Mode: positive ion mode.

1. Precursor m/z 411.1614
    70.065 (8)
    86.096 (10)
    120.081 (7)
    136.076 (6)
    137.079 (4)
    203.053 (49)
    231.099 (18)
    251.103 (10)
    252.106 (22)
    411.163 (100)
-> By mass alone: 136.076 C8H10NO+, 120.081 C8H10N+, 86.096 C5H12N+, 70.065 C4H8N+. It comes off at 226 s.

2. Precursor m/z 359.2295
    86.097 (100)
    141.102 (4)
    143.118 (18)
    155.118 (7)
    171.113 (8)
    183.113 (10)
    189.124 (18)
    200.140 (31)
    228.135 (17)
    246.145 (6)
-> [M+H]+ of C16H30N4O5; a weak lead is Leu-Asn-Ile, CCC(C)C(NC(=O)C(CC(N)=O)NC(=O)C(N)CC(C)C)C(=O)O or something close to it. It comes off at 228 s.
Fragment ions: 86.097: C5H12N+; 141.102: C7H13N2O+; 143.118: C7H15N2O+; 155.118: C8H15N2O+; 171.113: C8H15N2O2+; 183.113: C9H15N2O2+; 189.124: C8H17N2O3+; 200.140: C9H18N3O2+; 228.135: C10H18N3O3+; 246.145: C10H20N3O4+
Candidates for C16H30N4O5 [M+H]+, with the chance of each: Leu-Asn-Ile, CCC(C)C(NC(=O)C(CC(N)=O)NC(=O)C(N)CC(C)C)C(=O)O: 0.17; Ile-Asn-Ile, CCC(C)C(N)C(=O)NC(CC(N)=O)C(=O)NC(C(=O)O)C(C)CC: 0.12; Ile-Asn-Leu, CCC(C)C(N)C(=O)NC(CC(N)=O)C(=O)NC(CC(C)C)C(=O)O: 0.07; Leu-Asn-Leu, CC(C)CC(N)C(=O)NC(CC(N)=O)C(=O)NC(CC(C)C)C(=O)O: 0.06; not listed: 0.58

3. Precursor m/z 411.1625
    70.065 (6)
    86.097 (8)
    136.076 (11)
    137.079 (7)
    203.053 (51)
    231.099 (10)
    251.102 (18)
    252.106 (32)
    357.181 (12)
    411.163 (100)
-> Losses from the precursor: C6H12O6 to 231.099. By mass alone: 136.076 C8H10NO+, 86.097 C5H12N+, 70.065 C4H8N+. It comes off at 233 s.

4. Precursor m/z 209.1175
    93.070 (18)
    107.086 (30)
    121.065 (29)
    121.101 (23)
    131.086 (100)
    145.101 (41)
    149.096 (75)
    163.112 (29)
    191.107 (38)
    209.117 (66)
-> [M+H-H2O]+ of C12H18O4; a weak lead is 12-hydroxyjasmonic acid, O=C(O)CC1CCC(=O)C1CC=CCCO or something close to it. It comes off at 234 s.
Fragment ions: 93.070: C7H9+; 107.086: C8H11+; 121.065: C8H9O+ (C4H8O2 lost); 121.101: C9H13+ (C3H4O3 lost); 131.086: C10H11+ (C2H6O3 lost); 145.101: C11H13+ (CH2O2 + H2O lost); 149.096: C10H13O+ (C2H4O2 lost); 163.112: C11H15O+ (CH2O2 lost); 191.107: C12H15O2+ (H2O lost); 209.117: precursor
Candidates for C12H18O4 [M+H-H2O]+, with the chance of each: 12-hydroxyjasmonic acid, O=C(O)CC1CCC(=O)C1CC=CCCO: 0.23; 4'-hydroxyjasmonic acid, CC(O)C=CCC1C(=O)CCC1CC(=O)O: 0.06; not listed: 0.71

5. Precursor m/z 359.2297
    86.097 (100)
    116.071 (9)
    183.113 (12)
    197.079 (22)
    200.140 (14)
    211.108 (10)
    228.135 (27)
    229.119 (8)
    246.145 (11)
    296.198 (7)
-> [M+H]+ of C16H30N4O5; a weak lead is Leu-Asn-Ile, CCC(C)C(NC(=O)C(CC(N)=O)NC(=O)C(N)CC(C)C)C(=O)O or something close to it. It comes off at 234 s.
Fragment ions: 86.097: C5H12N+; 116.071: C5H10NO2+; 183.113: C9H15N2O2+; 200.140: C9H18N3O2+; 211.108: C10H15N2O3+; 228.135: C10H18N3O3+; 229.119: C10H17N2O4+; 246.145: C10H20N3O4+; 296.198: C15H26N3O3+ (CH5NO2 lost)
Candidates for C16H30N4O5 [M+H]+, with the chance of each: Leu-Asn-Ile, CCC(C)C(NC(=O)C(CC(N)=O)NC(=O)C(N)CC(C)C)C(=O)O: 0.17; Ile-Asn-Ile, CCC(C)C(N)C(=O)NC(CC(N)=O)C(=O)NC(C(=O)O)C(C)CC: 0.12; Ile-Asn-Leu, CCC(C)C(N)C(=O)NC(CC(N)=O)C(=O)NC(CC(C)C)C(=O)O: 0.07; Leu-Asn-Leu, CC(C)CC(N)C(=O)NC(CC(N)=O)C(=O)NC(CC(C)C)C(=O)O: 0.06; not listed: 0.58

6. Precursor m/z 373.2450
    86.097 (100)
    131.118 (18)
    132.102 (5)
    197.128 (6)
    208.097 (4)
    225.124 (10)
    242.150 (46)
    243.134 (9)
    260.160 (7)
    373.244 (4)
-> [M+H]+ of C17H32N4O5; a weak lead is Gln-Leu-Ile, CCC(C)C(NC(=O)C(CC(C)C)NC(=O)C(N)CCC(N)=O)C(=O)O or something close to it. It comes off at 237 s.
Fragment ions: 86.097: C5H12N+; 131.118: C6H15N2O+; 132.102: C6H14NO2+; 197.128: C10H17N2O2+; 225.124: C11H17N2O3+; 242.150: C11H20N3O3+; 243.134: C11H19N2O4+; 260.160: C11H22N3O4+; 373.244: precursor

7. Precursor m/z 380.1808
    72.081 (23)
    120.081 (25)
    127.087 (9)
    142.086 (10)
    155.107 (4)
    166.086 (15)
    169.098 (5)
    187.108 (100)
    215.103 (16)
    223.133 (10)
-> [M+H]+ of C18H25N3O6; a weak lead is Asp-Val-Phe, CC(C)C(NC(=O)C(N)CC(=O)O)C(=O)NC(Cc1ccccc1)C(=O)O or something close to it. Likely class: Polypeptides. It comes off at 238 s.
Fragment ions: 72.081: C4H10N+; 120.081: C8H10N+; 127.087: C6H11N2O+; 142.086: C7H12NO2+; 166.086: C9H12NO2+; 169.098: C8H13N2O2+; 187.108: C8H15N2O3+; 215.103: C9H15N2O4+; 223.133: C13H19O3+
Candidates for C18H25N3O6 [M+H]+, with the chance of each: Asp-Val-Phe, CC(C)C(NC(=O)C(N)CC(=O)O)C(=O)NC(Cc1ccccc1)C(=O)O: 0.70; not listed: 0.30

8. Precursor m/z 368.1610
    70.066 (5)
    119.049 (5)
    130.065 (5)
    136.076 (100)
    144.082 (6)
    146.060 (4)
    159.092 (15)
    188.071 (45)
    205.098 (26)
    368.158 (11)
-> [M+H]+ of C20H21N3O4; probably YW dipeptide, NC(Cc1ccc(O)cc1)C(=O)NC(Cc1c[nH]c2ccccc12)C(=O)O or a near isomer. It comes off at 238 s.
Fragment ions: 70.066: C4H8N+; 119.049: C8H7O+; 130.065: C9H8N+; 136.076: C8H10NO+; 144.082: C10H10N+; 146.060: C9H8NO+; 159.092: C10H11N2+; 188.071: C11H10NO2+; 205.098: C11H13N2O2+; 368.158: precursor
Candidates for C20H21N3O4 [M+H]+, with the chance of each: YW dipeptide, NC(Cc1ccc(O)cc1)C(=O)NC(Cc1c[nH]c2ccccc12)C(=O)O: 0.74; not listed: 0.26

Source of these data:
Acquired on: Q Exactive
Study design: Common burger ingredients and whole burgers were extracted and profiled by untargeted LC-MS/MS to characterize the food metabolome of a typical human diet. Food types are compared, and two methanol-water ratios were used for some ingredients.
Extract: methanol-water 1:1
Method: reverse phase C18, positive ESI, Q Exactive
Material: Tomato
Project: Burger ingredients common human diet
Keywords: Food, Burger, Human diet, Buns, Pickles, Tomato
